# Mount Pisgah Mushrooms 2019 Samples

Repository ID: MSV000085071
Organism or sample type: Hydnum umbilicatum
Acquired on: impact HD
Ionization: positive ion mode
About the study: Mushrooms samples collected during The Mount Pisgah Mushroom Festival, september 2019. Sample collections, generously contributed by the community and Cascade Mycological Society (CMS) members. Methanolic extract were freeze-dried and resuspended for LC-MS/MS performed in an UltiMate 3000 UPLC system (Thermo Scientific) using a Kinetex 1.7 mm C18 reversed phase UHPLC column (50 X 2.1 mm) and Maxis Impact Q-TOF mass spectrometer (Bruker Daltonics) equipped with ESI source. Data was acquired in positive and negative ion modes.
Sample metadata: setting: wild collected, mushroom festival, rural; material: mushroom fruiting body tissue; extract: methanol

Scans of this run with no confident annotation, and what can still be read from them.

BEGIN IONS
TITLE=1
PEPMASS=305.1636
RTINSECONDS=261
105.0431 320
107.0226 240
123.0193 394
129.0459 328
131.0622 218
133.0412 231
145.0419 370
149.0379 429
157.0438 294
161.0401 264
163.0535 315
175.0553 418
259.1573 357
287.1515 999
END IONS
Neutral losses: H2O to 287.1515, CH2O2 to 259.1573. Formula: undetermined. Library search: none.

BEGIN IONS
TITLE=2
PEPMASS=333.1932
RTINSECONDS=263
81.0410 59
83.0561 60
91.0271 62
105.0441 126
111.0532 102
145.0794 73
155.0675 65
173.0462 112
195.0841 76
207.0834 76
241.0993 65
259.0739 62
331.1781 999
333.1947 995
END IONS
Low-mass fragments fit 105.0441 C6H5N2+. Formula: undetermined. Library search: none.

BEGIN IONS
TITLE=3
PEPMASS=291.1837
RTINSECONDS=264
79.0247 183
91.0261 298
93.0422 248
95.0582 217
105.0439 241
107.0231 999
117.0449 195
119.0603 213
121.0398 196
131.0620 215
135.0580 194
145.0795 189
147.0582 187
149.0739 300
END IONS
Low-mass fragments fit 119.0603 C7H7N2+, 117.0449 C7H5N2+, 105.0439 C6H5N2+. Formula: undetermined. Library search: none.

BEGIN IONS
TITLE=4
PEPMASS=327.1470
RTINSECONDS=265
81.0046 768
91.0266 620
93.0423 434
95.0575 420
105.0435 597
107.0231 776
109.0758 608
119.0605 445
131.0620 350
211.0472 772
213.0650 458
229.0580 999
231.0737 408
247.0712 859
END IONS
Low-mass fragments fit 119.0605 C7H7N2+, 109.0758 C6H9N2+, 107.0231 C5H3N2O+. Formula: undetermined. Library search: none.

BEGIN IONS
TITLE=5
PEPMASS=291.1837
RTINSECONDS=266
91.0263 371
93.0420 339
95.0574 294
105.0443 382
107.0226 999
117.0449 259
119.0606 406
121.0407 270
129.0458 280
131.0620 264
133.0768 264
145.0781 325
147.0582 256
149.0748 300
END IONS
Low-mass fragments fit 119.0606 C7H7N2+, 117.0449 C7H5N2+, 105.0443 C6H5N2+. Formula: undetermined. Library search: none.

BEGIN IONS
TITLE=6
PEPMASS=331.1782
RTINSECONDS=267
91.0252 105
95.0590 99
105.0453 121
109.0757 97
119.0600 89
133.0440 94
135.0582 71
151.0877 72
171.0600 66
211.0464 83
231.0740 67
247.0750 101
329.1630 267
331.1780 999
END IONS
Low-mass fragments fit 119.0600 C7H7N2+, 109.0757 C6H9N2+. Formula: undetermined. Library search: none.

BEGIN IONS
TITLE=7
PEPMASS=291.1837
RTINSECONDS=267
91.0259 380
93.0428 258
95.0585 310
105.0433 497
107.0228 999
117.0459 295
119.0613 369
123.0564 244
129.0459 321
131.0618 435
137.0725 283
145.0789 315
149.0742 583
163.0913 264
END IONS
Formula: undetermined. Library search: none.

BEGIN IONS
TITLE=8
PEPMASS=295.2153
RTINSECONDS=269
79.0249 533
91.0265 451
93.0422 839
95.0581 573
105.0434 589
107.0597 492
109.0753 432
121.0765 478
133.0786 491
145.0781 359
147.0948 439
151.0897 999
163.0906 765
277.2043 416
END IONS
Neutral losses: H2O to 277.2043. Low-mass fragments fit 109.0753 C6H9N2+, 107.0597 C6H7N2+. Formula: undetermined. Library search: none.

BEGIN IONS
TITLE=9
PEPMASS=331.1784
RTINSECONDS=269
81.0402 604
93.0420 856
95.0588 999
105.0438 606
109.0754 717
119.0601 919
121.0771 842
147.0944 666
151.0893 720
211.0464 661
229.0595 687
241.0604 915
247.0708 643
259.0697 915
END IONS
Low-mass fragments fit 119.0601 C7H7N2+, 109.0754 C6H9N2+. Formula: undetermined. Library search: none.

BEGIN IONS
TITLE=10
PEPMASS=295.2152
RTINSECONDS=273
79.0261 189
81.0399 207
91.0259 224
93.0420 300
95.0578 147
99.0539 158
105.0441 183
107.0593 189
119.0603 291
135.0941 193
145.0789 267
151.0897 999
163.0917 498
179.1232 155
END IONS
Low-mass fragments fit 119.0603 C7H7N2+, 105.0441 C6H5N2+. Formula: undetermined. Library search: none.

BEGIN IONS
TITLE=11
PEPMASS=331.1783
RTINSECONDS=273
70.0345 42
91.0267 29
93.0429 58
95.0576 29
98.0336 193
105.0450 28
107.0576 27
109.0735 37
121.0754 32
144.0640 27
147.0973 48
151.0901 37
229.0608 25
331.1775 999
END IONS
Low-mass fragments fit 121.0754 C7H9N2+, 105.0450 C6H5N2+. Formula: undetermined. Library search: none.

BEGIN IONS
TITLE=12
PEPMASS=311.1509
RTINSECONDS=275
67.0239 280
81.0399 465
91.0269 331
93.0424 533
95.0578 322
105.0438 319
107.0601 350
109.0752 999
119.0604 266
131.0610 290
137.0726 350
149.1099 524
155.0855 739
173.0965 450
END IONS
Low-mass fragments fit 155.0855 C12H11+, 119.0604 C7H7N2+, 109.0752 C6H9N2+, 107.0601 C6H7N2+. Formula: undetermined. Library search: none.

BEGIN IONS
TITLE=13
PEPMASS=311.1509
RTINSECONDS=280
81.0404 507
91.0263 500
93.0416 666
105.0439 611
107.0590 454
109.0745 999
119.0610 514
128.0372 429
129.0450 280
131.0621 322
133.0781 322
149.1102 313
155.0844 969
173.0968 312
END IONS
Low-mass fragments fit 129.0450 C8H5N2+, 105.0439 C6H5N2+. Formula: undetermined. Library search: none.

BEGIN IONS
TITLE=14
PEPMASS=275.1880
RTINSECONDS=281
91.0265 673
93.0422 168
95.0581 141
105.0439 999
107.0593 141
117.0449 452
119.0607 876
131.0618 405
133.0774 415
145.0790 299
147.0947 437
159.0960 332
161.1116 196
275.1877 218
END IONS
Low-mass fragments fit 119.0607 C7H7N2+, 117.0449 C7H5N2+. Formula: undetermined. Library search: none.

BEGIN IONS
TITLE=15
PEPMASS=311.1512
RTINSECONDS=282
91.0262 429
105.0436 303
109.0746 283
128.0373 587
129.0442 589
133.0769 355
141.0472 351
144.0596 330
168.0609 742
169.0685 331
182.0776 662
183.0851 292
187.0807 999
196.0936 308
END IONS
Low-mass fragments fit 129.0442 C8H5N2+. Formula: undetermined. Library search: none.
